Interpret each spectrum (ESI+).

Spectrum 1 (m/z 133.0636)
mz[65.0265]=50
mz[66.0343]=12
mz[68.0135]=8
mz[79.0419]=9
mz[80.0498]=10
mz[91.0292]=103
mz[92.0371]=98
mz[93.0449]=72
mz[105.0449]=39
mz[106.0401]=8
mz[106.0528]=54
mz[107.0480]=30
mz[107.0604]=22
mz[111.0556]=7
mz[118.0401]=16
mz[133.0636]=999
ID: Losses from the precursor: HCN to 106.0528. Small ions: 118.0401 C6H4N3+, 106.0401 C5H4N3+, 105.0449 C6H5N2+, 93.0449 C5H5N2+, 91.0292 C5H3N2+, 66.0343 C4H4N+. Elutes at 13.7 min.

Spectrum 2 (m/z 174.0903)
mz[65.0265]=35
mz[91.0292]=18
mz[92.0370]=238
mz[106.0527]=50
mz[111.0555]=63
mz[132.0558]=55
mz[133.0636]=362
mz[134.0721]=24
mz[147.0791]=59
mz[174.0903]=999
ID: Losses from the precursor: HCN to 147.0791. Small ions: 132.0558 C7H6N3+. Elutes at 13.7 min.

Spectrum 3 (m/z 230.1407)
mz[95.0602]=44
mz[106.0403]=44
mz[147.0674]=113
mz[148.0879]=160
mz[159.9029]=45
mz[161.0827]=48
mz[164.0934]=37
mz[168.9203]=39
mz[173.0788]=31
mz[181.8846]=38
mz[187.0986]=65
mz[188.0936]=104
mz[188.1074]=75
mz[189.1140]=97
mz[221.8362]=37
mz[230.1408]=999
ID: Tentative composition C12H16N5+. This scan alone may not settle the call. Elutes at 13.8 min.
Peak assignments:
m/z 230.1408 C12H16N5+ (precursor)
m/z 189.1140 C10H13N4+ (loss of C2H3N)
m/z 188.0936 C9H10N5+ (loss of C3H6)
m/z 187.0986 C10H11N4+ (loss of C2H5N)
m/z 164.0934 C7H10N5+ (loss of C5H6)
m/z 161.0827 C8H9N4+ (loss of C4H7N)
m/z 148.0879 C8H10N3+ (loss of C4H6N2)
m/z 147.0674 C7H7N4+ (loss of C5H9N)
m/z 106.0403 C5H4N3+ (loss of C7H12N2)
m/z 95.0602 C5H7N2+ (loss of C7H9N3)

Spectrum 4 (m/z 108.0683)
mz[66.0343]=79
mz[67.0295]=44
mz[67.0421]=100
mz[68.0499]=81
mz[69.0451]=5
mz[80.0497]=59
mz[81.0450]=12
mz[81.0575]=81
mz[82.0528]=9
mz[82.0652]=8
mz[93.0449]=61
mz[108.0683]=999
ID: Losses from the precursor: HCN to 81.0575. Small ions: 93.0449 C5H5N2+, 81.0450 C4H5N2+, 80.0497 C5H6N+, 69.0451 C3H5N2+, 68.0499 C4H6N+, 67.0295 C3H3N2+, 66.0343 C4H4N+. Elutes at 13.8 min.

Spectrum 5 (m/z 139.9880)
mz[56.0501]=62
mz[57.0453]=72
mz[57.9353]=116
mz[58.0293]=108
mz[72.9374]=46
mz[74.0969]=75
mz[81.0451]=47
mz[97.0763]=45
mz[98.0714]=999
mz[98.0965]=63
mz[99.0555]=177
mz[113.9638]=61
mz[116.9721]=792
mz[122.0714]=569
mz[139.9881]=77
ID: No annotation. Elutes at 13.8 min.

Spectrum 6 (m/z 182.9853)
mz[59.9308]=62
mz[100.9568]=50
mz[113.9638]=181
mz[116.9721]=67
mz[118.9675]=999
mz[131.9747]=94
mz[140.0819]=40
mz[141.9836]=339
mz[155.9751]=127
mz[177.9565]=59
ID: Reads as inorganic or metal-containing ion. Elutes at 13.8 min.

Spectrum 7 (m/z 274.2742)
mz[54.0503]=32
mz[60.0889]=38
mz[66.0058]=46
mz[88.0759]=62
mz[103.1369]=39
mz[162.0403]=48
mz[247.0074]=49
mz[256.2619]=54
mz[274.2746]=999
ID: C16H36NO2+; most likely C16H35NO2 as [M+H]+. No structure assigned. Elutes at 13.8 min.

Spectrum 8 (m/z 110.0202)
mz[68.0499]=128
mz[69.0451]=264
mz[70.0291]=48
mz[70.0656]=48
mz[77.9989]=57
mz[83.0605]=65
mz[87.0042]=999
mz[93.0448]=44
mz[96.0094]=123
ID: Unknown. Elutes at 13.8 min.

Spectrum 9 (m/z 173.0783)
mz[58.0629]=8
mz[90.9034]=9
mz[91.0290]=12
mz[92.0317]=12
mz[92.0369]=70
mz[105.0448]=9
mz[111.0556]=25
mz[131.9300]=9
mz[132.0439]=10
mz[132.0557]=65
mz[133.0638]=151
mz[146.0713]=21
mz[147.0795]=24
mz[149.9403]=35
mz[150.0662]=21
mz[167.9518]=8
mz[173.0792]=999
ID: Small ions: 111.0556 C5H7N2O+, 105.0448 C6H5N2+, 91.0290 C5H3N2+. Elutes at 13.8 min.

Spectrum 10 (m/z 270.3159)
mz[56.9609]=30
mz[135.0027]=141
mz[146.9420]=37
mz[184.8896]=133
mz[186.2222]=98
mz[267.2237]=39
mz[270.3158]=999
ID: Tentative composition C18H40N+. Elutes at 13.8 min.

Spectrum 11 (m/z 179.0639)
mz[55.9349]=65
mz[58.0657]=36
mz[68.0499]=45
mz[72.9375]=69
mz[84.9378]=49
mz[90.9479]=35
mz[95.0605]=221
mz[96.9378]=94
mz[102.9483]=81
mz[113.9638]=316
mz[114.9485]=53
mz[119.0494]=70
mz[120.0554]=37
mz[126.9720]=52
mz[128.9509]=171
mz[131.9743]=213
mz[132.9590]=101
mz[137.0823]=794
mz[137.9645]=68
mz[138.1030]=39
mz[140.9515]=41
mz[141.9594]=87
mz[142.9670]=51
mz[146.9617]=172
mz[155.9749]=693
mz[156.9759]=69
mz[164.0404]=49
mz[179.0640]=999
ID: Tentative composition C9H11N2S+. The call may need more than this one scan. Much of the strong signal is not assigned to this ion. Elutes at 13.8 min.

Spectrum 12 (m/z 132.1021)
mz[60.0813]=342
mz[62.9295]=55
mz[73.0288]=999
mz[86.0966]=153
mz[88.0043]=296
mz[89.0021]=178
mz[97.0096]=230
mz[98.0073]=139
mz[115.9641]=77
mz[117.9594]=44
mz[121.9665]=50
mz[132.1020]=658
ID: Tentatively 2-formyloxyethyl(trimethyl)azanium, C[N+](C)(C)CCOC=O (C6H14NO2, [M]+). Class: Organonitrogen compounds. Elutes at 13.8 min.
Possible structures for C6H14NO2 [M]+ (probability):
2-formyloxyethyl(trimethyl)azanium, C[N+](C)(C)CCOC=O, p=0.53
something else, p=0.47
Peak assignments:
m/z 132.1020 C6H14NO2+ (precursor)
m/z 86.0966 C5H12N+ (loss of CH2O2)
m/z 73.0288 C3H5O2+ (loss of C3H9N)
m/z 60.0813 C3H10N+ (loss of C3H4O2)

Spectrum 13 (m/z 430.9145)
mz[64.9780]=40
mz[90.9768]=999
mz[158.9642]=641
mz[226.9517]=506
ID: Reads as salt cluster ion (C6H6O12Na7+). Elutes at 13.8 min.

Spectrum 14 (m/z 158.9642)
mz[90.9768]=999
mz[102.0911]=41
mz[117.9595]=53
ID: Reads as inorganic or metal-containing ion. Elutes at 13.8 min.

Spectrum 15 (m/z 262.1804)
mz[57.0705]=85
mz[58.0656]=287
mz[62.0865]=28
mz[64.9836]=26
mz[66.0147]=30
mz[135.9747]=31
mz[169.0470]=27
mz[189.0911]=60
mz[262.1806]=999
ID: Tentative composition C16H24NO2+. Elutes at 13.8 min.
Peak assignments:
m/z 262.1806 C16H24NO2+ (precursor)
m/z 189.0911 C12H13O2+ (loss of C4H11N)
m/z 58.0656 C3H8N+
m/z 57.0705 C4H9+

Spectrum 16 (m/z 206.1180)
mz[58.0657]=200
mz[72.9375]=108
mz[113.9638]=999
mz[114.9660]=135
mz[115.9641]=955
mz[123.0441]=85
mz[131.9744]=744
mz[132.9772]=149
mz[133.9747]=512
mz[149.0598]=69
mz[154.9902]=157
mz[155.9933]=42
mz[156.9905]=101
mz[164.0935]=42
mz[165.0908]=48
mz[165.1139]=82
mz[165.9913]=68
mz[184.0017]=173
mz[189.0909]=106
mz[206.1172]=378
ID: Tentative composition C12H16NO2+. The call may need more than this one scan. Much of the strong signal is not assigned to this ion. Elutes at 13.8 min.

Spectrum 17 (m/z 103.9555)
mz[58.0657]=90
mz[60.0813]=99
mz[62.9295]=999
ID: Not annotated. Elutes at 13.8 min.

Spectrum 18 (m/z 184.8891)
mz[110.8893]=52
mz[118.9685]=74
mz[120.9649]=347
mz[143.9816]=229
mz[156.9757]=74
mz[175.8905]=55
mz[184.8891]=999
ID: Reads as inorganic or metal-containing ion. Elutes at 13.8 min.

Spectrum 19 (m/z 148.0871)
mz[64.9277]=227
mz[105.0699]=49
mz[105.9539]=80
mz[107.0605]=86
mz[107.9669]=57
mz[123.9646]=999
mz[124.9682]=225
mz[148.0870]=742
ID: C8H10N3+; most likely C8H9N3 as [M+H]+. No structure assigned. Much of the strong signal is not assigned to this ion. Elutes at 13.9 min.

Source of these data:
Mass spectrometer: Q Exactive
Study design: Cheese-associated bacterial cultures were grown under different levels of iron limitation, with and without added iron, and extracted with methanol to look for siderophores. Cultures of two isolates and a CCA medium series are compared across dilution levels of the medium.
Run type: blank
Data set: Cheese culture extracts 20190516
